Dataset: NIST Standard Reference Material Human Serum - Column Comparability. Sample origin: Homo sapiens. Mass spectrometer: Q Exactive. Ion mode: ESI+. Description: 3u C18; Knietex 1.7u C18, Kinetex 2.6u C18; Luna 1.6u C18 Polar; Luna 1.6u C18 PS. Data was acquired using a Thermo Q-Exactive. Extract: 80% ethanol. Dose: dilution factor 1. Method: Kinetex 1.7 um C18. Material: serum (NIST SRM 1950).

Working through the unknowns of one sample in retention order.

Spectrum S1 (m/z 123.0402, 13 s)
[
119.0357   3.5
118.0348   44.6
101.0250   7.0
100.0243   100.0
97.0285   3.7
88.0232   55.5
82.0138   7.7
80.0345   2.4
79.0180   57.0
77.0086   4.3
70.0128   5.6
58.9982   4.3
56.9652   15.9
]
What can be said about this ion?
Reads as magnesium adduct ion (MgC4H7N2O+). A better scan would help confirm this.

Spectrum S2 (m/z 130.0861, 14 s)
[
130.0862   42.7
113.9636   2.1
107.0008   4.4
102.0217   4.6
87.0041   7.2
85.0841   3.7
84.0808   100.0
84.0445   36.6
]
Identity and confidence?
[M+H]+ of C6H11NO2; best candidate, uncertain: Pipecolic acid, O=C(O)C1CCCCN1. Class: Carboxylic acids and derivatives.
Peak assignments: m/z 84.0445 C4H6NO+; m/z 84.0808 C5H10N+; m/z 130.0862 C6H12NO2+ (precursor)
Chance of each structure for C6H11NO2 [M+H]+: Pipecolic acid, O=C(O)C1CCCCN1 0.69; other 0.31

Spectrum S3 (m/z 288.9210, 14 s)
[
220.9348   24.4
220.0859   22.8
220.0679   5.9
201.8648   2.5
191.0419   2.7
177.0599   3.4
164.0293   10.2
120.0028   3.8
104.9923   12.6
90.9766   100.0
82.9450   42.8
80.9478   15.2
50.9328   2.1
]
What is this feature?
Reads as inorganic or metal-containing ion.

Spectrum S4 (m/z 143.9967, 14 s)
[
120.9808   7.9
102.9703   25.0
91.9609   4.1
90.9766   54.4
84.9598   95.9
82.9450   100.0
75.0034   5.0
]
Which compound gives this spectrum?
Reads as inorganic or metal-containing ion.

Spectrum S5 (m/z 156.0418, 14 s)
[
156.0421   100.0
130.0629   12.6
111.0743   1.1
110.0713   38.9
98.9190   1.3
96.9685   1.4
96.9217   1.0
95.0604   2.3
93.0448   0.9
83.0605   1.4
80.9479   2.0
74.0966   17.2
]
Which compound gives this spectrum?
Reads as inorganic or metal-containing ion. A better scan would help confirm this.

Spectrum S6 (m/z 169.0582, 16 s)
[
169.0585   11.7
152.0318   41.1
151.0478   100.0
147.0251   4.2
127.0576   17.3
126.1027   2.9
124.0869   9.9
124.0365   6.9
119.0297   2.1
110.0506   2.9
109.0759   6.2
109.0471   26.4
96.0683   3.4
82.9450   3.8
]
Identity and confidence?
[M+Na]+ of C5H10N2O3, probably Glutamine, NC(=O)CCC(N)C(=O)O. Class: Carboxylic acids and derivatives.
Peak assignments: m/z 124.0365 C4H7NNaO2+; m/z 151.0478 C5H8N2NaO2+; m/z 152.0318 C5H7NNaO3+; m/z 169.0585 C5H10N2NaO3+ (precursor)
Chance of each structure for C5H10N2O3 [M+Na]+: Glutamine, NC(=O)CCC(N)C(=O)O 0.74; Isoglutamine, NC(=O)C(N)CCC(=O)O 0.03; other 0.23

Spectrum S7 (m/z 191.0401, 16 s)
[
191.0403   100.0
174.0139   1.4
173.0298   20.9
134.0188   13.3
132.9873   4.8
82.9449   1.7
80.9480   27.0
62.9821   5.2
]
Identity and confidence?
Reads as inorganic or metal-containing ion. A better scan would help confirm this.

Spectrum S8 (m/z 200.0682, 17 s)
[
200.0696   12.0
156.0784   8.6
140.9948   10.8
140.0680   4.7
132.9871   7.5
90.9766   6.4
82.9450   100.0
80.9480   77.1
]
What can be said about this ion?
Best ion formula, uncertain: C7H15KNO3+. This ion alone may not settle the call. Much of the strong signal is not assigned to this ion.

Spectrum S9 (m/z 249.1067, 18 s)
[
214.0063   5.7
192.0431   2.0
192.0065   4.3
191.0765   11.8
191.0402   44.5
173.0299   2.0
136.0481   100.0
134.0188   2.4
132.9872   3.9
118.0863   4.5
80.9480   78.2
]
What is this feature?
Best ion formula, uncertain: C8H14N6NaO2+.

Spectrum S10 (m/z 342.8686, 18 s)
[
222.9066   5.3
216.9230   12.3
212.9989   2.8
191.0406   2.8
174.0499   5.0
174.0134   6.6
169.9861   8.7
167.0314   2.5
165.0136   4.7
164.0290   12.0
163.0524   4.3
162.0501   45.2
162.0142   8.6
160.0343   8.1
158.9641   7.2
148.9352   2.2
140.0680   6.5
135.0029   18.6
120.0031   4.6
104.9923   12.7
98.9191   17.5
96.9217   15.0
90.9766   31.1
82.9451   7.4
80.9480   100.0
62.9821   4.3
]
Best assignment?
Reads as inorganic or metal-containing ion.

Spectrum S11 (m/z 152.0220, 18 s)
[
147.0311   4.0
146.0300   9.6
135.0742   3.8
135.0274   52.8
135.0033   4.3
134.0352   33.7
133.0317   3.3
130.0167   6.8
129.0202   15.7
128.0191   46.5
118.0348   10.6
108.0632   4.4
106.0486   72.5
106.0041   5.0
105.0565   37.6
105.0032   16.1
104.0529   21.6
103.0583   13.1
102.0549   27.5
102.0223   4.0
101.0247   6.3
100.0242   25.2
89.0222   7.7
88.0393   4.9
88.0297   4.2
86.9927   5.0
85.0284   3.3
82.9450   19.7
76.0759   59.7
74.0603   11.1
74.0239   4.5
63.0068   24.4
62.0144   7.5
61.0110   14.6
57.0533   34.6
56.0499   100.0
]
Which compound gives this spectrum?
Mass differences fit H2S to 118.0348. Formula: undetermined. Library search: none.

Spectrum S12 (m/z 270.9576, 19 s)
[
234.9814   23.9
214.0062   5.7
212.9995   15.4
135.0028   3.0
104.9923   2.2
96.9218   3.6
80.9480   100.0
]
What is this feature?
Reads as inorganic or metal-containing ion.

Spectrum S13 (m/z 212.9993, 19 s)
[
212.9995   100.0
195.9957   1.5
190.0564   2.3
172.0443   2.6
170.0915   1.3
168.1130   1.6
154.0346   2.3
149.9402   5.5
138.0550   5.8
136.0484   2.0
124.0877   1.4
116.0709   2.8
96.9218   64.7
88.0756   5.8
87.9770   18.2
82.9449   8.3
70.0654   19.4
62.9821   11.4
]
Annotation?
Reads as inorganic or metal-containing ion.

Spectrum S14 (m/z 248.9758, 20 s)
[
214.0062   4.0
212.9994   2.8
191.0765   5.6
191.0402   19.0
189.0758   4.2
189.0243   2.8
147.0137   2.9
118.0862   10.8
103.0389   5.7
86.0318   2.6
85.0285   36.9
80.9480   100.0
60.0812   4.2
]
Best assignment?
Formula: undetermined. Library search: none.

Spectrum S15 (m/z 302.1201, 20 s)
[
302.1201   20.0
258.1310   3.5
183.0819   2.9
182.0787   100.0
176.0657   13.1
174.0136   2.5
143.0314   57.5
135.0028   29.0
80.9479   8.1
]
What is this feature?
C11H21NNaO7+; most likely C11H21NO7 as [M+Na]+. No structure assigned. This ion alone may not settle the call.
Peak assignments: m/z 143.0314 C4H8NaO4+; m/z 182.0787 C7H13NNaO3+; m/z 302.1201 C11H21NNaO7+ (precursor)
